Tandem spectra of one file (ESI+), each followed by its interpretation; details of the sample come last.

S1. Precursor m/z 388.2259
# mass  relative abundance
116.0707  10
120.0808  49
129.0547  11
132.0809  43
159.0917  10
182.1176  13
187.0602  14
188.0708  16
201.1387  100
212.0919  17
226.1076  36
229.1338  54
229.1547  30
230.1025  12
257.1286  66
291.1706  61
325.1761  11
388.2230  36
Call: Small ions: 159.0917 C10H11N2+, 132.0809 C9H10N+, 129.0547 C6H9O3+, 116.0707 C5H10NO2+. Formula: undetermined. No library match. Eluted at 3.4 min.

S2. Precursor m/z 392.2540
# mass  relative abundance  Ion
120.0809  70
121.0842  5
132.1019  2
149.0236  2
166.0864  4  C9H12NO2+
167.0896  3
197.1287  2
198.1323  1
199.1807  7  C11H23N2O+
227.1760  1
233.1651  100  C14H21N2O+
234.1687  8
245.1863  11  C12H25N2O3+
261.1600  16  C15H21N2O2+
262.1635  1
279.1701  1
329.1384  2
347.1483  1
Call: [M+H]+ of C21H33N3O4; a weak lead is Phe-Leu-Leu, CC(C)CC(NC(=O)C(CC(C)C)NC(=O)C(N)Cc1ccccc1)C(=O)O or something close to it. Likely class: Polypeptides. Confidence 0.53. Eluted at 3.6 min.
Candidates for C21H33N3O4 [M+H]+, with the chance of each: Phe-Leu-Leu, CC(C)CC(NC(=O)C(CC(C)C)NC(=O)C(N)Cc1ccccc1)C(=O)O: 34%; Phe-Leu-Ile, CCC(C)C(NC(=O)C(CC(C)C)NC(=O)C(N)Cc1ccccc1)C(=O)O: 14%; Phe-Ile-Leu, CCC(C)C(NC(=O)C(N)Cc1ccccc1)C(=O)NC(CC(C)C)C(=O)O: 8%; Phe-Ile-Ile, CCC(C)C(NC(=O)C(NC(=O)C(N)Cc1ccccc1)C(C)CC)C(=O)O: 5%; not listed: 39%

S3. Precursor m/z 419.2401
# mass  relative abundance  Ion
115.0391  7  C5H7O3+
116.0707  6  C5H10NO2+
120.0809  7
166.0864  5  C9H12NO2+
168.1022  8  C9H14NO2+
182.1178  23  C10H16NO2+
183.1494  7  C10H19N2O+
184.0606  8  C8H10NO4+
189.0759  100  C8H13O5+
190.0793  7
210.0764  5  C10H12NO4+
242.1389  16  C12H20NO4+
256.1546  43  C13H22NO4+
274.1655  6  C13H24NO5+
281.1862  9  C15H25N2O3+
302.1602  9  C14H24NO6+
326.1795  7
327.1927  9  C16H27N2O5+
Call: Best ion formula, uncertain: C19H35N2O8+. Confidence 0.65. Eluted at 3.2 min.

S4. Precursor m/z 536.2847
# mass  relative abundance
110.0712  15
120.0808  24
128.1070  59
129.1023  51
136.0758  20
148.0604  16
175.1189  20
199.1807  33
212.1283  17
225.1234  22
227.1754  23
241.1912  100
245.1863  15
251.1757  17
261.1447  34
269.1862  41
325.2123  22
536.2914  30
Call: Small ions: 136.0758 C8H10NO+, 128.1070 C7H14NO+, 110.0712 C5H8N3+. Formula: undetermined. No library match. Eluted at 3.0 min.

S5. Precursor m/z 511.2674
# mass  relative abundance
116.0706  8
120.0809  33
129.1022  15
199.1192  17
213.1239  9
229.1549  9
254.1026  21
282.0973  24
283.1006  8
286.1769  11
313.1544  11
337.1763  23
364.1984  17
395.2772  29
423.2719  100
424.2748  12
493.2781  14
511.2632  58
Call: Small ions: 116.0706 C5H10NO2+. Formula: undetermined. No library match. Eluted at 3.4 min.

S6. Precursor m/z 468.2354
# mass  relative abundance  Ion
116.0707  73  C5H10NO2+
120.0809  7
136.0758  16  C8H10NO+
150.0915  14  C9H12NO+
166.0864  48  C9H12NO2+
182.1177  52  C10H16NO2+
198.0916  10  C13H12NO+
210.0762  7  C10H12NO4+
212.0919  7  C10H14NO4+
226.1076  53  C11H16NO4+
263.1393  30  C14H19N2O3+
265.1549  18  C14H21N2O3+
279.1707  36  C15H23N2O3+
281.1862  100  C15H25N2O3+
282.1897  10
307.1656  19  C16H23N2O4+
325.1761  72  C16H25N2O5+
326.1797  7
Call: Best ion formula, uncertain: C22H34N3O8+. This scan alone may not settle the call. Confidence 0.79. Eluted at 3.7 min.

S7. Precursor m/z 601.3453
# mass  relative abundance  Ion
129.1023  33
211.1443  15  C11H19N2O2+
229.1549  27  C11H21N2O3+
230.1389  30  C11H20NO4+
244.1660  22  C11H22N3O3+
248.1498  14  C11H22NO5+
261.1600  53  C15H21N2O2+
289.1551  34  C16H21N2O3+
291.1705  73  C16H23N2O3+
309.1810  62  C16H25N2O4+
319.1655  32  C17H23N2O4+
326.2077  70  C16H28N3O4+
337.1757  23  C17H25N2O5+
517.3024  100
518.3049  18
547.3131  79  C28H43N4O7+
548.3160  21
565.3237  48  C28H45N4O8+
Call: C28H49N4O10+; most likely C28H48N4O10 as [M+H]+. No structure assigned. Confidence 0.72. Eluted at 3.0 min.

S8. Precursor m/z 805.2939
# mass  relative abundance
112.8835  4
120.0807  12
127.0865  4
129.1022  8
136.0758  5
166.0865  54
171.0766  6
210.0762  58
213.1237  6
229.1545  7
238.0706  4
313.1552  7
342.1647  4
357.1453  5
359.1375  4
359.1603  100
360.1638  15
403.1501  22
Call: Small ions: 171.0766 C7H11N2O3+, 136.0758 C8H10NO+. Formula: undetermined. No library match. Eluted at 3.5 min.

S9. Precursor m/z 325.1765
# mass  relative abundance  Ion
120.0809  14
138.0914  16  C8H12NO+
154.0739  15  C7H10N2O2+•
166.0864  49  C9H12NO2+
182.1177  5  C10H16NO2+
184.0969  21  C9H14NO3+
194.0815  6  C10H12NO3+
210.1364  14  C11H18N2O2+•
212.0920  41  C10H14NO4+
213.0951  4
216.1026  6  C13H14NO2+
229.1547  12  C11H21N2O3+
261.0420  5
262.1080  10  C14H16NO4+
279.1707  10  C15H23N2O3+
279.2074  10
307.1656  8  C16H23N2O4+
325.1766  100  C16H25N2O5+ (precursor)
Call: Best ion formula, uncertain: C16H25N2O5+. Confidence 0.76. Eluted at 3.3 min.

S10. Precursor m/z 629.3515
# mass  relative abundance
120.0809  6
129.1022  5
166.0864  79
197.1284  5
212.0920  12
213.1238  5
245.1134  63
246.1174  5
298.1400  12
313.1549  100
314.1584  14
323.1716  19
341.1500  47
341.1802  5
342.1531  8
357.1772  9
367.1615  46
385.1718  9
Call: Formula: undetermined. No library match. Eluted at 3.6 min.

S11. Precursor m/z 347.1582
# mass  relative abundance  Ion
121.0260  9  C5H6NaO2+
136.0370  4  C5H7NNaO2+
140.1071  2  C8H14NO+
154.0837  2  C6H13NNaO2+
188.0683  4  C9H11NNaO2+
188.1105  8
190.0839  14  C9H13NNaO2+
200.1283  1
201.1315  2
205.1315  2  C10H18N2NaO+
206.1152  2
234.0739  17  C10H13NNaO4+
249.1212  46  C11H18N2NaO3+
250.1061  1
250.1248  2
303.1682  3  C15H24N2NaO3+
319.1637  1
347.1581  100  C16H24N2NaO5+ (precursor)
Call: C16H24N2NaO5+; most likely C16H24N2O5 as [M+Na]+. No structure assigned. Confidence 0.84. Eluted at 3.1 min.

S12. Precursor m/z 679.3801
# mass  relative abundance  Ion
110.0713  1
116.0706  1
120.0808  1
129.1024  1
155.0816  1
382.1744  2  C19H25N3NaO4+
435.2591  1
532.3109  17  C25H43N5NaO6+
533.3145  2
679.3798  100  C34H52N6NaO7+ (precursor)
Call: C34H52N6NaO7+; most likely C34H52N6O7 as [M+Na]+. No structure assigned. Confidence 0.87. Eluted at 3.6 min.
Candidates for C34H52N6O7 [M+Na]+, with the chance of each: CC(C)C(N)C(=O)NC(C(=O)NC(C(=O)N1CCCC1C(=O)N1CCCC1C(=O)NC(Cc1ccccc1)C(=O)O)C(C)C)C(C)C: 17%; not listed: 83%

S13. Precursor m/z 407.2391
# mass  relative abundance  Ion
128.1070  100  C7H14NO+
129.1103  4
132.1019  4  C6H14NO2+
174.1126  5  C8H16NO3+
199.1805  4
210.1125  3
212.1282  2
223.1806  3
230.1389  3
241.1912  14  C13H25N2O2+
245.1861  24  C12H25N2O3+
269.1862  5  C14H25N2O3+
287.1967  76  C14H27N2O4+
288.2001  7
323.1967  30  C17H27N2O4+
324.2002  3
353.2074  3
371.2179  4  C18H31N2O6+
Call: C18H35N2O8+; most likely C18H34N2O8 as [M+H]+. No structure assigned. Confidence 0.88. Eluted at 3.0 min.

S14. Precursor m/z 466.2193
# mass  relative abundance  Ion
102.0551  65  C4H8NO2+
120.0809  12
129.1023  9
132.1021  20  C6H14NO2+
136.0758  55  C8H10NO+
166.0862  4  C9H12NO2+
178.0864  100  C10H12NO2+
179.0901  7
197.1286  40  C10H17N2O2+
206.0814  36  C11H12NO3+
213.1235  5  C10H17N2O3+
225.1236  8  C11H17N2O3+
243.1342  92  C11H19N2O4+
244.1379  6
256.1179  4  C12H18NO5+
335.1240  5  C16H19N2O6+
360.1636  4
466.2194  8  C22H32N3O8+ (precursor)
Call: C22H32N3O8+; most likely C22H31N3O8 as [M+H]+. No structure assigned. Confidence 0.74. Eluted at 3.2 min.

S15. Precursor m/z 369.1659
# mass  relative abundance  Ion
120.0808  3
132.1019  2
138.0914  1
166.0864  90  C9H12NO2+
167.0897  5
181.1336  6  C10H17N2O+
183.1492  1
194.0812  3
210.0762  100  C10H12NO4+
211.0797  6
227.1393  4  C11H19N2O3+
228.1233  2
238.0712  2
279.1705  11  C15H23N2O3+
323.1604  4  C16H23N2O5+
325.1760  60  C16H25N2O5+
326.1794  7
369.1662  3  C17H25N2O7+ (precursor)
Call: C17H25N2O7+; most likely C17H24N2O7 as [M+H]+. No structure assigned. Likely class: Carboxylic acids and derivatives. Confidence 0.88. Eluted at 3.1 min.

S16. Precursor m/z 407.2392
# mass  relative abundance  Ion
100.1121  2
120.0808  2
128.1070  100  C7H14NO+
129.1103  4
132.1020  2
164.1072  2
174.1127  8  C8H16NO3+
210.1126  3
230.1390  4
241.1912  13  C13H25N2O2+
245.1862  20  C12H25N2O3+
269.1861  5  C14H25N2O3+
287.1968  74  C14H27N2O4+
288.2003  6
323.1968  20  C17H27N2O4+
324.2003  2
353.2076  3
371.2181  3
Call: C18H35N2O8+; most likely C18H34N2O8 as [M+H]+. No structure assigned. Confidence 0.88. Eluted at 3.2 min.

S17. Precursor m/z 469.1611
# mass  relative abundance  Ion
116.0707  23  C5H10NO2+
120.0808  23
136.0758  62  C8H10NO+
165.0548  12  C9H9O3+
166.0864  26  C9H12NO2+
168.1020  8  C9H14NO2+
170.0966  11  C12H12N+
182.0813  19  C9H12NO3+
198.0914  100  C13H12NO+
212.0919  10  C10H14NO4+
214.0864  15  C13H12NO2+
216.1021  21  C13H14NO2+
242.0813  15  C14H12NO3+
260.0919  31  C14H14NO4+
265.1549  33
281.1862  16
293.1498  8
325.1760  8
Call: Best ion formula, uncertain: C24H25N2O8+. Confidence 0.64. Eluted at 3.6 min.

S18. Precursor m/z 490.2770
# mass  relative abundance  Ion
114.0914  20  C6H12NO+
116.0707  40  C5H10NO2+
120.0809  8
128.1071  7  C7H14NO+
129.1023  8
185.1650  11  C10H21N2O+
199.1807  9  C11H23N2O+
212.1283  8  C11H18NO3+
213.1600  10  C11H21N2O2+
227.1756  100  C12H23N2O2+
228.1793  7
234.1339  10  C10H20NO5+
245.1862  58  C12H25N2O3+
255.1706  63  C13H23N2O3+
263.1391  8  C14H19N2O3+
263.1758  8  C15H23N2O2+
291.1707  7
311.1968  26  C16H27N2O4+
Call: Best ion formula, uncertain: C22H40N3O9+. This ion alone may not settle the call. Confidence 0.61. Eluted at 3.1 min.

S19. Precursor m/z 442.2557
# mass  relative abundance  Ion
116.0707  7  C5H10NO2+
120.0809  6
136.0758  4  C8H10NO+
162.0914  3
183.1494  4
184.0970  12  C9H14NO3+
186.1126  4
212.0919  100  C10H14NO4+
213.0955  8
214.1075  8  C10H16NO4+
215.1392  6  C10H19N2O3+
224.0919  4  C11H14NO4+
229.1550  24  C11H21N2O3+
297.1602  6  C18H21N2O2+
311.1604  5  C15H23N2O5+
321.1812  4
325.1761  15  C16H25N2O5+
327.1918  5  C16H27N2O5+
Call: C21H36N3O7+; most likely C21H35N3O7 as [M+H]+. No structure assigned. Confidence 0.87. Eluted at 3.5 min.

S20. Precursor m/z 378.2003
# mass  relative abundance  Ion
116.0707  16  C5H10NO2+
120.0809  55
128.1071  42  C7H14NO+
130.0653  29  C9H8N+
133.0861  22
154.0842  15  C6H13NNaO2+
166.0865  16  C9H12NO2+
167.1181  11  C9H15N2O+
185.1288  12  C9H17N2O2+
195.1130  11  C10H15N2O2+
212.0920  25  C10H14NO4+
213.1238  12  C10H17N2O3+
216.1024  17
231.0797  13
244.0970  14  C14H14NO3+
247.1081  13
265.1169  42  C11H18N2NaO4+
378.2007  100  C17H29N3NaO5+ (precursor)
Call: C17H29N3NaO5+; most likely C17H29N3O5 as [M+Na]+. No structure assigned. This scan alone may not settle the call. Confidence 0.79. Eluted at 3.3 min.

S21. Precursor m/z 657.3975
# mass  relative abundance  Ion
120.0808  1
126.0550  2
166.0865  1
169.1338  3
171.1492  2
195.1129  3
197.1286  5  C10H17N2O2+
199.1442  8  C10H19N2O2+
263.1393  30  C14H19N2O3+
264.1432  2
296.1972  3
298.2129  1
324.1924  1
360.1921  100  C19H26N3O4+
361.1955  13
459.2608  3
Call: Likely CC(C)C(N)C(=O)NC(C(=O)NC(C(=O)N1CCCC1C(=O)N1CCCC1C(=O)NC(Cc1ccccc1)C(=O)O)C(C)C)C(C)C or a close isomer (C34H52N6O7, [M+H]+). Confidence 0.72. Eluted at 3.6 min.
Candidates for C34H52N6O7 [M+H]+, with the chance of each: CC(C)C(N)C(=O)NC(C(=O)NC(C(=O)N1CCCC1C(=O)N1CCCC1C(=O)NC(Cc1ccccc1)C(=O)O)C(C)C)C(C)C: 72%; not listed: 28%

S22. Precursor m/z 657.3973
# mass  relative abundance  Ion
126.0549  2
166.0863  1
169.1336  2
171.1492  3
195.1128  3
197.1284  5  C10H17N2O2+
199.1440  8  C10H19N2O2+
263.1391  28  C14H19N2O3+
264.1427  2
296.1969  2
298.2126  1
324.1920  1
360.1919  100  C19H26N3O4+
361.1950  10
459.2602  3
Call: Likely CC(C)C(N)C(=O)NC(C(=O)NC(C(=O)N1CCCC1C(=O)N1CCCC1C(=O)NC(Cc1ccccc1)C(=O)O)C(C)C)C(C)C or a close isomer (C34H52N6O7, [M+H]+). Likely class: Polypeptides. Confidence 0.72. Eluted at 3.5 min.
Candidates for C34H52N6O7 [M+H]+, with the chance of each: CC(C)C(N)C(=O)NC(C(=O)NC(C(=O)N1CCCC1C(=O)N1CCCC1C(=O)NC(Cc1ccccc1)C(=O)O)C(C)C)C(C)C: 72%; not listed: 28%

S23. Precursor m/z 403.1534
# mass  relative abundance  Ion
104.0529  12  C4H10NS+
112.0759  8  C6H10NO+
114.0550  10  C5H8NO2+
132.1020  10  C6H14NO2+
140.0707  17  C7H10NO2+
150.0587  9  C5H12NO2S+
166.0865  11  C9H12NO2+
182.0638  8  C9H12NOS+
182.1178  12  C10H16NO2+
196.0606  19  C9H10NO4+
200.0742  9  C9H14NO2S+
210.0762  10  C10H12NO4+
213.1235  13  C10H17N2O3+
226.1076  26  C11H16NO4+
229.1550  100  C11H21N2O3+
230.1585  23
244.0641  29  C10H14NO4S+
293.1498  9  C15H21N2O4+
Call: Best ion formula, uncertain: C17H27N2O7S+. Confidence 0.53. Eluted at 3.5 min.

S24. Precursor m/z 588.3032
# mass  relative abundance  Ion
116.0707  30  C5H10NO2+
120.0808  37
136.0757  17  C8H10NO+
162.0915  32  C10H12NO+
166.0864  59  C9H12NO2+
169.1337  52  C9H17N2O+
197.1285  64  C10H17N2O2+
209.0923  16  C10H13N2O3+
227.1028  46  C10H15N2O4+
263.1393  57  C14H19N2O3+
279.1342  13  C14H19N2O4+
283.1443  27  C17H19N2O2+
325.1550  100  C19H21N2O3+
326.1721  67  C15H24N3O5+
344.1819  63  C15H26N3O6+
353.1500  21  C20H21N2O4+
361.1551  16
409.1763  22  C23H25N2O5+
Call: [M+H]+ of C29H41N5O8; a weak lead is CC(C)C(NC(=O)C1CCCN1)C(=O)NC(CCC(=O)O)C(=O)N1CCCC1C(=O)NC(Cc1ccccc1)C(=O)O or something close to it. Confidence 0.51. Eluted at 3.1 min.

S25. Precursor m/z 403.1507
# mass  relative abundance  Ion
116.0707  13  C5H10NO2+
120.0809  9
132.1021  3
166.0865  100  C9H12NO2+
167.0897  6
198.0914  8  C13H12NO+
210.0763  94  C10H12NO4+
211.0798  7
215.1178  4
243.1342  5
244.1182  3
245.1401  4
261.1235  4
273.1348  22
313.1548  9  C18H21N2O3+
357.1444  4  C19H21N2O5+
359.1606  44  C19H23N2O5+
360.1641  5
Call: C20H23N2O7+; most likely C20H22N2O7 as [M+H]+. No structure assigned. Likely class: Carboxylic acids and derivatives. Confidence 0.86. Eluted at 3.7 min.

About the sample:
Source: Paenibacillus sp. OV031
Instrument: Q Exactive
Study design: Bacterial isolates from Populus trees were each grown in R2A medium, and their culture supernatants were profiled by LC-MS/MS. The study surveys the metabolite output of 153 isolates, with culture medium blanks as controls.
Sample: method: C18 reverse phase, positive mode, Q Exactive; strain: Paenibacillus sp. OV031; medium: R2A; extract: methanol-water (1:1); material: culture supernatant
Dataset: Populus trees 153 microbial isolates
